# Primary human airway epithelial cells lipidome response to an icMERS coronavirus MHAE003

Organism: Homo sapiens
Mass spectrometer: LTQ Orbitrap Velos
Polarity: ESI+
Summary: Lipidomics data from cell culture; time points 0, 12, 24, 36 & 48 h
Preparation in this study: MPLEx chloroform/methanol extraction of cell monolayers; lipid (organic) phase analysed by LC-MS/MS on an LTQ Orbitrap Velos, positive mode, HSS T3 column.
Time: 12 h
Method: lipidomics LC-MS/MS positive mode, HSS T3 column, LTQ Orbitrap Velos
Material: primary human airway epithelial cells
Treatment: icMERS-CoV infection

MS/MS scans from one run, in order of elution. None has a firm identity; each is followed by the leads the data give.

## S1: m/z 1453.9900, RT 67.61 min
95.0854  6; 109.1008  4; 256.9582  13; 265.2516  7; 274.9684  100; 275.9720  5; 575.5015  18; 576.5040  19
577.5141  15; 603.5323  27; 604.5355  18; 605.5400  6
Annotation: Tentative composition C79H146NaO17P2+. What was isolated is the M+2 isotope of that ion.

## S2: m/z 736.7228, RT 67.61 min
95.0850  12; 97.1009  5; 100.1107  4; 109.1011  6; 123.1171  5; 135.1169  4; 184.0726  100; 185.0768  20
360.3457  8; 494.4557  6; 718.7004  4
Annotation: By mass alone: 109.1011 C8H13+, 95.0850 C7H11+. No formula scored well. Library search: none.

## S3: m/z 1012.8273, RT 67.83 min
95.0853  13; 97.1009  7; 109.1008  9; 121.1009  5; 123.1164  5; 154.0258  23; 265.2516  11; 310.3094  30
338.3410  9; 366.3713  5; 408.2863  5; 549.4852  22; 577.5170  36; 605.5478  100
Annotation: By mass alone: 123.1164 C9H15+, 121.1009 C9H13+, 109.1008 C8H13+, 97.1009 C7H13+, 95.0853 C7H11+. No formula scored well. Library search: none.
